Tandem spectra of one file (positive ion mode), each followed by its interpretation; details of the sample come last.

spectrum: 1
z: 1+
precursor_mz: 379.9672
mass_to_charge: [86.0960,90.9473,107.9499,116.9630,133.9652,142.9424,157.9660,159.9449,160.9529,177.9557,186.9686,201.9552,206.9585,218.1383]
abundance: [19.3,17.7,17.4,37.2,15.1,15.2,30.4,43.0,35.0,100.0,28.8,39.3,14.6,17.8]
Reads as inorganic or metal-containing ion. Elutes at 0.9 min.

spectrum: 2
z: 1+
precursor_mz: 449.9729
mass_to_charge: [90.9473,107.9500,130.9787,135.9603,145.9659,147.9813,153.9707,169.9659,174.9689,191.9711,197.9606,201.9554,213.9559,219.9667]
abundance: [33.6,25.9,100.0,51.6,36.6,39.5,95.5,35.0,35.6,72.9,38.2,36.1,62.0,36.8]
Reads as inorganic or metal-containing ion. Elutes at 1.0 min.

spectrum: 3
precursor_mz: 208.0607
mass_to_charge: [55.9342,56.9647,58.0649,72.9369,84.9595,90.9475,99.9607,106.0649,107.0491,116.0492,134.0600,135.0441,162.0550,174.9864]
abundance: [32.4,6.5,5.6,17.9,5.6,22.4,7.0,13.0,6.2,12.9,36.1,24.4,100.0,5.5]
Likely formula C10H9NO4 ([M+H]+, ion C10H10NO4+). Elutes at 1.2 min.
Peak formulas, by exact mass: m/z 106.0649 C7H8N+; m/z 107.0491 C7H7O+; m/z 116.0492 C8H6N+ (loss of C2H4O4); m/z 134.0600 C8H8NO+ (loss of C2H2O3); m/z 135.0441 C8H7O2+ (loss of C2H3NO2); m/z 162.0550 C9H8NO2+ (loss of CH2O2)
Structure candidates for C10H9NO4 [M+H]+, most likely first: 0.15 6,8-dihydroxy-3,4-dihydroisoquinoline-3-carboxylic acid, O=C(O)C1Cc2cc(O)cc(O)c2C=N1; 0.10 JS-1, O=C(O)C1Cc2cc(O)c(O)cc2C=N1; 0.75 other

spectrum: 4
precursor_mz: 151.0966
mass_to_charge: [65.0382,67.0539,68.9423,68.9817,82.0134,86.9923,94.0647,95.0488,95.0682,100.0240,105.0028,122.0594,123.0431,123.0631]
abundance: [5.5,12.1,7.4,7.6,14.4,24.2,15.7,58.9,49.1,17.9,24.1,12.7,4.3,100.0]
Likely formula C6H14O4 ([M+H]+, ion C6H15O4+). Much of the strong signal is not assigned to this ion. Elutes at 1.3 min.

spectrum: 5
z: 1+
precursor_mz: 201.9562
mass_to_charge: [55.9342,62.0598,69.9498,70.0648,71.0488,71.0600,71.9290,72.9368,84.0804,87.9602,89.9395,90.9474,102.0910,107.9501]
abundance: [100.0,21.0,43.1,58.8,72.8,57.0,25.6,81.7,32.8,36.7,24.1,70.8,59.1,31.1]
Reads as inorganic or metal-containing ion. Elutes at 1.0 min.

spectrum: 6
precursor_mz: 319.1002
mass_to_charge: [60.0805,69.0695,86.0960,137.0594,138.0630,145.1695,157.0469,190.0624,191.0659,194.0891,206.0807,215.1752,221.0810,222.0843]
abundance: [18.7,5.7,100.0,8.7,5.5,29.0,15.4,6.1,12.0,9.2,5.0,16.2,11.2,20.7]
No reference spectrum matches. No formula scored well. Precursor loses C6H10O5 to 157.0469. Fragments with one fitting formula: 86.0960 C5H12N+, 69.0695 C5H9+, 60.0805 C3H10N+. Commonly read as 86.0960 (leucine or isoleucine immonium), though other structures fit. Elutes at 1.0 min.

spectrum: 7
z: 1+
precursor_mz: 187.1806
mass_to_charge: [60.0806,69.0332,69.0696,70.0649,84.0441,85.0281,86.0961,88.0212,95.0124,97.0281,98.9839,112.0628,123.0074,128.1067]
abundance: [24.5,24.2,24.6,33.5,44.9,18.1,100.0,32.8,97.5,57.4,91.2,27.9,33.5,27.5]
Ion formula probably C10H23N2O+. This spectrum alone may not be enough to confirm it. Much of the strong signal is not assigned to this ion. Elutes at 1.0 min.

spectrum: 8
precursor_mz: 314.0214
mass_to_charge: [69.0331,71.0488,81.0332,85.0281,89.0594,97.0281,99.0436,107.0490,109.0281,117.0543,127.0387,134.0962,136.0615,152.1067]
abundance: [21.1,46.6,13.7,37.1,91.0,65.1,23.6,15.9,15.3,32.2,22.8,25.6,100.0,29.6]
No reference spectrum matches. No formula scored well. Fragments with one fitting formula: 109.0281 C6H5O2+, 107.0490 C7H7O+, 99.0436 C5H7O2+, 97.0281 C5H5O2+, 89.0594 C4H9O2+, 85.0281 C4H5O2+, 81.0332 C5H5O+, 71.0488 C4H7O+, 69.0331 C4H5O+. Commonly read as 89.0594 (polyethylene glycol unit), though other structures fit. Elutes at 1.0 min.

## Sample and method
Organism or sample type: Piper nigrum
Method: Orbitrap ID-X, LC-MS/MS
Dataset: MZmine-GNPS FBMN-IIMN Workshop Prague 2021 Raw and Processeed Data
